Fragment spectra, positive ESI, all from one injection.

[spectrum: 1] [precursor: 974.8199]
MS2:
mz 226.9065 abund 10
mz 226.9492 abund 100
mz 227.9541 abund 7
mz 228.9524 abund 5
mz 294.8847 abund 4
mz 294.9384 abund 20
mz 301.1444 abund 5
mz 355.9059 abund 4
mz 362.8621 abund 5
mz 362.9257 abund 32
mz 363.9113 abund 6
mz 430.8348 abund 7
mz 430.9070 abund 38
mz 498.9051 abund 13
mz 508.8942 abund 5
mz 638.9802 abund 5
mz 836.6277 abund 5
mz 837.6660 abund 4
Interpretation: Likely salt cluster ion: C14H14O28Na15+. Eluted at 10.7 min.

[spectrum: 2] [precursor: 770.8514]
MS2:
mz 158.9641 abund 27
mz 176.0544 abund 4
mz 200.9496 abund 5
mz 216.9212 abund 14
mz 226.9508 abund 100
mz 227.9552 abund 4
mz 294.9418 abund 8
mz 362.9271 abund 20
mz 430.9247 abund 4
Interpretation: Likely salt cluster ion: C11H7O18F6Na10+. Eluted at 10.0 min.

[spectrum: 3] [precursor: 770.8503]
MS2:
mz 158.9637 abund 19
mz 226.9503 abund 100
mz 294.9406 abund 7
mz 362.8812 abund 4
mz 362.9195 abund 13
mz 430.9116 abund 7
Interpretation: Likely salt cluster ion: C11H7O18F6Na10+. This scan alone may not settle the call. Eluted at 11.7 min.

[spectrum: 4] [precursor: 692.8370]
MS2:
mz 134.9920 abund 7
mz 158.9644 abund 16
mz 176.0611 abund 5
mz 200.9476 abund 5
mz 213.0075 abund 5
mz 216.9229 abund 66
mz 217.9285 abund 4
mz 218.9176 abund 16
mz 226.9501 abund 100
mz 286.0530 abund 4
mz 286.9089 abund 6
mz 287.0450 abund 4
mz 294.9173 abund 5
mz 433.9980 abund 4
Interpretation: Reads as inorganic or metal-containing ion. Eluted at 10.5 min.

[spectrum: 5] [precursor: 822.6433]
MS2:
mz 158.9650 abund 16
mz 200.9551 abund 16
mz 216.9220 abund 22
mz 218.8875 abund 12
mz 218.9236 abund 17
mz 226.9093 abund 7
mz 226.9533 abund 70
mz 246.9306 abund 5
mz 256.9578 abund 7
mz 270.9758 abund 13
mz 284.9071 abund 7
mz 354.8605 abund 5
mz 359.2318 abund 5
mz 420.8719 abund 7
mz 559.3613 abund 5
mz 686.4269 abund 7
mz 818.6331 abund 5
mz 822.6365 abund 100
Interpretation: Ion formula probably C46H89NNaO9+. This ion alone may not settle the call. Some main peaks are unassigned, so the spectrum may be mixed. Eluted at 10.1 min.

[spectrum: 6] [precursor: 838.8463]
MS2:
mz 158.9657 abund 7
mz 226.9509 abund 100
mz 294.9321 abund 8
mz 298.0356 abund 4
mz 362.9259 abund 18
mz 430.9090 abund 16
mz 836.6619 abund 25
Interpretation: Likely salt cluster ion: C12H8O20F6Na11+. Eluted at 10.5 min.

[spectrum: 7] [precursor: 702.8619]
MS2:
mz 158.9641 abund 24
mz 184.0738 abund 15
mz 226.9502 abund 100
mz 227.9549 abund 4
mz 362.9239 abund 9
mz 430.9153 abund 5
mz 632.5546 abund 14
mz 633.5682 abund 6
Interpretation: Likely salt cluster ion: C10O10F15Na6+. Eluted at 10.2 min.

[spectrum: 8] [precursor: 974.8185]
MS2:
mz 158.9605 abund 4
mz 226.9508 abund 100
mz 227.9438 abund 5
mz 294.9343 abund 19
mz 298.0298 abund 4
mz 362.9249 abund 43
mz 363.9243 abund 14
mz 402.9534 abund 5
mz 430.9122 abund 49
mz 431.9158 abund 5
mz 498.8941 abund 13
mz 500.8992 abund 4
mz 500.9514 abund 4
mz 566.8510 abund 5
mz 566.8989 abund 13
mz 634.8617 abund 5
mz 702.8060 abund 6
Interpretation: Likely salt cluster ion: C14H14O28Na15+. Eluted at 11.8 min.

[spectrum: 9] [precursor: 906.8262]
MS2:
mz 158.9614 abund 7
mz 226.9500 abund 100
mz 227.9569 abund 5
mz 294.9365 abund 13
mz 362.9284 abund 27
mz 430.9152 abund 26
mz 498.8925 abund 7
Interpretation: Likely salt cluster ion: C13H13O26Na14+. Eluted at 11.2 min.

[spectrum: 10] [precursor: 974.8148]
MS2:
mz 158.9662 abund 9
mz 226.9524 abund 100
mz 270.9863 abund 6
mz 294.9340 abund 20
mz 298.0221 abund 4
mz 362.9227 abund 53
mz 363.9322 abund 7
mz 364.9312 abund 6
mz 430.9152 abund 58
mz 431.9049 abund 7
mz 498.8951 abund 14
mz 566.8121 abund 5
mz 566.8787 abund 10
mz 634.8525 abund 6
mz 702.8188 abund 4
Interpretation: Likely salt cluster ion: C14H14O28Na15+. Eluted at 11.3 min.

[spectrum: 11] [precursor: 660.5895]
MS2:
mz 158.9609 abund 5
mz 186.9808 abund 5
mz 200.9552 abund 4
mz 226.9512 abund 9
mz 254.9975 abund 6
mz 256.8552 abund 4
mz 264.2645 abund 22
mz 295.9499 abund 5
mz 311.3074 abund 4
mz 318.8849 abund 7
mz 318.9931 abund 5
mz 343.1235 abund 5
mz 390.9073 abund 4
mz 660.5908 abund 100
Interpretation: Ion formula probably C40H79NNaO4+. This scan alone may not settle the call. Eluted at 10.9 min.

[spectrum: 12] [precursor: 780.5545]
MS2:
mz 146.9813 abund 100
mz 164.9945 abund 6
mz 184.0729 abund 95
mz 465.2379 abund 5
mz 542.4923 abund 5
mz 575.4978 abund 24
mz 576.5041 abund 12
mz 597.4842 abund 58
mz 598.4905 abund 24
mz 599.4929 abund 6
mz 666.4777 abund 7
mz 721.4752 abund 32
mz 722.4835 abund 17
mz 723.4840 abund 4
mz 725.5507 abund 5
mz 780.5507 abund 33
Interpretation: Ion formula probably C42H80NNaO8P+. Class: Glycerophospholipids. Eluted at 12.2 min.
Peak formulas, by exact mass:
  m/z 146.9813 C2H5NaO4P+
  m/z 465.2379 C23H39NaO6P+
  m/z 666.4777 C36H70NNaO6P+
  m/z 721.4752 C39H71NaO8P+ (loss of C3H9N)
  m/z 722.4835 C39H72NaO8P+•
  m/z 780.5507 C42H80NNaO8P+ precursor

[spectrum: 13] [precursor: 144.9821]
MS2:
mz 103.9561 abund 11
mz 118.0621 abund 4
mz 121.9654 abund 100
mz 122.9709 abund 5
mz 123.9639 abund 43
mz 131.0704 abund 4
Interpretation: Reads as inorganic or metal-containing ion. Eluted at 12.2 min.

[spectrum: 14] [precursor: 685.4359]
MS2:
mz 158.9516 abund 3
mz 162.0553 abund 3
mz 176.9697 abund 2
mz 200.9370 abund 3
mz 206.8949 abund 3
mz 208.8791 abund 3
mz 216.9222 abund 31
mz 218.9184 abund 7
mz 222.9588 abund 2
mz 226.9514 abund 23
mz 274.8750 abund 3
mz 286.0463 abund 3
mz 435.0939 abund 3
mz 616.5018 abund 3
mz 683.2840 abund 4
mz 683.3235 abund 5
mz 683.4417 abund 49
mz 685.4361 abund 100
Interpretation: Ion formula probably C42H63NaO4P+. This ion alone may not settle the call. Eluted at 10.1 min.

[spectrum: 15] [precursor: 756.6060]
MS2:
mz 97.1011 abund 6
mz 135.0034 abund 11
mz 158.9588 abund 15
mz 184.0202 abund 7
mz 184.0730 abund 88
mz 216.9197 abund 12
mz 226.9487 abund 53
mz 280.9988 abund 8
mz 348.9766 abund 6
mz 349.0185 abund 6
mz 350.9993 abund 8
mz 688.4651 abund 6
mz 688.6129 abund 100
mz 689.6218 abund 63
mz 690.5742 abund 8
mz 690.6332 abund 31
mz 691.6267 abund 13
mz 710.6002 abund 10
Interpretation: Precursor loses CH2O2 to 710.6002. By mass alone: 97.1011 C7H13+. Eluted at 12.0 min.

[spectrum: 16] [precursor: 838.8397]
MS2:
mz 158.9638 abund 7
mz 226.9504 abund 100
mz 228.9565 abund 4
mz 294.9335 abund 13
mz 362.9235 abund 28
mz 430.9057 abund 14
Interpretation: Likely salt cluster ion: C12H8O20F6Na11+. Eluted at 11.2 min.

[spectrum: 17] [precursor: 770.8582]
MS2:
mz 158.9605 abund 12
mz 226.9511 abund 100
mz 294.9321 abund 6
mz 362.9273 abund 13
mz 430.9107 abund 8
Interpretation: Likely salt cluster ion: C11H7O18F6Na10+. Eluted at 10.6 min.

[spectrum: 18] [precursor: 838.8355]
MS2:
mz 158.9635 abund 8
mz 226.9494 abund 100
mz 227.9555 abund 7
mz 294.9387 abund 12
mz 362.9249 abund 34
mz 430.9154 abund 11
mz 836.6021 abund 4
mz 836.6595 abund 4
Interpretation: Likely salt cluster ion: C12H8O20F6Na11+. Eluted at 10.7 min.

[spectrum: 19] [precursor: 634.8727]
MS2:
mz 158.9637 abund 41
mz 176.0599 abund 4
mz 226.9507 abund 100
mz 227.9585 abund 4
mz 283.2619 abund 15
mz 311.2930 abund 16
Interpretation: Reads as inorganic or metal-containing ion. Eluted at 10.1 min.

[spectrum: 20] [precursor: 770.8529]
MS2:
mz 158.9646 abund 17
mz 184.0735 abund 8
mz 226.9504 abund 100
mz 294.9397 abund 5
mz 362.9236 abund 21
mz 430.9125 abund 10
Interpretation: Likely salt cluster ion: C11H7O18F6Na10+. This scan alone may not settle the call. Eluted at 12.3 min.

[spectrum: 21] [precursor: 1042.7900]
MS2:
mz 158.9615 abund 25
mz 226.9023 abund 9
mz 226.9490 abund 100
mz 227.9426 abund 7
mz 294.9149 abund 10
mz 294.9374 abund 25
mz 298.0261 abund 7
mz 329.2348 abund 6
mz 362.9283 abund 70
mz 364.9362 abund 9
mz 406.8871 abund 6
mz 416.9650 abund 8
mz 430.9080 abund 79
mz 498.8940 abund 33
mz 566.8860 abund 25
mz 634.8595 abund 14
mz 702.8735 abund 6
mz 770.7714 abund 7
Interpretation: Likely salt cluster ion: C15H13O28F3Na15+. Eluted at 11.9 min.

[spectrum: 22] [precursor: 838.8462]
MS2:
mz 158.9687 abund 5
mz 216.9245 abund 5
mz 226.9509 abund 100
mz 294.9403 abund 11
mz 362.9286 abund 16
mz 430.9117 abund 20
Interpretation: Likely salt cluster ion: C12H8O20F6Na11+. Eluted at 10.2 min.

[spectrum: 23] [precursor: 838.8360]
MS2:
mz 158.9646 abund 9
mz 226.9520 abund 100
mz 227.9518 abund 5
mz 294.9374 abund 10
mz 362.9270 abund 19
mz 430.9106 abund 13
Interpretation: Likely salt cluster ion: C12H8O20F6Na11+. Eluted at 11.8 min.

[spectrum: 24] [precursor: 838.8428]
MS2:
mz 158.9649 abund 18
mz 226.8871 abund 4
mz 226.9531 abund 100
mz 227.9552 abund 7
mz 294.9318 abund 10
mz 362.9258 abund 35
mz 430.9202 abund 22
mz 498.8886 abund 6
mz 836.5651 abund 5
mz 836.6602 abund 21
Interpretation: Likely salt cluster ion: C12H8O20F6Na11+. Eluted at 10.6 min.

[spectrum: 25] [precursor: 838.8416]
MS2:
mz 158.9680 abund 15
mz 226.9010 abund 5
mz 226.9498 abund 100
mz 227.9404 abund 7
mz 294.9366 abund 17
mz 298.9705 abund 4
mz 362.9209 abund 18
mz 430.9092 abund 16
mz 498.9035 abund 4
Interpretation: Likely salt cluster ion: C12H8O20F6Na11+. Eluted at 10.2 min.

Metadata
Source given for the study: animalia
Acquired on: maXis
Preparation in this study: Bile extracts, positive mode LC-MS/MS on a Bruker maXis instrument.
Material: bile
Method: positive mode LC-MS/MS, maXis
Title: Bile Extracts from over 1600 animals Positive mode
